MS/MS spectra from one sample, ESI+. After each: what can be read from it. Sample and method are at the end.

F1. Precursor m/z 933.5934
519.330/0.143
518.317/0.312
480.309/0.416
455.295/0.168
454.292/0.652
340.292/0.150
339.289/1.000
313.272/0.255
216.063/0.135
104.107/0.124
Fragments with one fitting formula: 104.107 C5H14NO+. No confident formula. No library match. Retention time: 6.7 min.

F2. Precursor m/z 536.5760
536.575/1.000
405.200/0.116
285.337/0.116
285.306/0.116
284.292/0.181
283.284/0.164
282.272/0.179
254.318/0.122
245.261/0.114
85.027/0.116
Ion formula probably C36H74NO+. Much of the strong signal is not assigned to this ion. Retention time: 9.5 min.

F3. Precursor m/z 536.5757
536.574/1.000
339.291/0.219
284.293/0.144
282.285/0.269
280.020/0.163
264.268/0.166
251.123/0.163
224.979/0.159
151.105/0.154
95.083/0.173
Ion formula probably C36H74NO+. A better scan would help confirm this. Much of the strong signal is not assigned to this ion. Retention time: 9.7 min.

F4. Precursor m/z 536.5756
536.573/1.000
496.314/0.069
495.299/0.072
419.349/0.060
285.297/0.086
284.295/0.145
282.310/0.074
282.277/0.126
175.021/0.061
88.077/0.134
Ion formula probably C36H74NO+. Retention time: 9.8 min.

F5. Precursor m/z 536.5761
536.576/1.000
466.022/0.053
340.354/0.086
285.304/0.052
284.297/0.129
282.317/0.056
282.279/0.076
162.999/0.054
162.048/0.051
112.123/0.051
Ion formula probably C36H74NO+. Retention time: 10.0 min.

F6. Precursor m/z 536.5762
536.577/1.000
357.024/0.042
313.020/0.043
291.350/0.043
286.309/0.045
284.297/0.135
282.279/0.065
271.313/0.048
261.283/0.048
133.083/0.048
Ion formula probably C36H74NO+. Retention time: 10.1 min.

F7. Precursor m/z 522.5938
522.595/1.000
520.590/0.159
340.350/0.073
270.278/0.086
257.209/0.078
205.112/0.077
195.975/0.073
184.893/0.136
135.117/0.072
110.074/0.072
Ion formula probably C36H76N+. A better scan would help confirm this. Retention time: 10.3 min.

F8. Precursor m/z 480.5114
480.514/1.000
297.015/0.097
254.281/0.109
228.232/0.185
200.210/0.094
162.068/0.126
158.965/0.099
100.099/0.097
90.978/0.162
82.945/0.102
Ion formula probably C32H66NO+. A better scan would help confirm this. Retention time: 11.6 min.

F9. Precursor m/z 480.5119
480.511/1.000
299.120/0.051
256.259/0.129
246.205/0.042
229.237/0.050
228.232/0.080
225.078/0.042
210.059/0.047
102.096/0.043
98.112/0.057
Ion formula probably C32H66NO+. A better scan would help confirm this. Retention time: 11.7 min.

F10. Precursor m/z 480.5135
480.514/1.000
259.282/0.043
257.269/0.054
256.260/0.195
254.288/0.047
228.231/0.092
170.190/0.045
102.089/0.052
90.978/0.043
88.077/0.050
Ion formula probably C32H66NO+. Retention time: 11.7 min.

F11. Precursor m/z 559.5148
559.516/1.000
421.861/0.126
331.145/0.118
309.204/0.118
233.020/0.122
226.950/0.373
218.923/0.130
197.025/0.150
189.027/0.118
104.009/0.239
Ion formula probably C34H68N2NaO2+. This ion alone may not settle the call. Much of the strong signal is not assigned to this ion. Retention time: 12.0 min.

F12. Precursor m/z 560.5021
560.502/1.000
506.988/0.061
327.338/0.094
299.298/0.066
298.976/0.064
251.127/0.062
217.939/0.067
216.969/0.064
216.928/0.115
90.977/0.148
The ion is C34H67NNaO3+. This ion alone may not settle the call. Retention time: 12.5 min.

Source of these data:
Organism or sample type: Homo sapiens
Acquired on: maXis
Material: sputum
Method: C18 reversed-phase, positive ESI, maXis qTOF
Dataset: Cross Sectional CF Sputum Samples
MassIVE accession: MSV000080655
